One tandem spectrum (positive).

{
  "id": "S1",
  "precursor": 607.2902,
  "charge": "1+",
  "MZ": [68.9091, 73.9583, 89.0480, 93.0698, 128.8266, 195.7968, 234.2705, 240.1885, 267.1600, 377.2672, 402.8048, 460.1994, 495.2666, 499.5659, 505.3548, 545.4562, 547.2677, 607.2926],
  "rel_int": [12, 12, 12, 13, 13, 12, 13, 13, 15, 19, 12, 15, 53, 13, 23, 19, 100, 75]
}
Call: Best ion formula, uncertain: C36H39N4O5+. tR 11.4 min.

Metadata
Acquired on: Q Exactive
Run type: standard
Data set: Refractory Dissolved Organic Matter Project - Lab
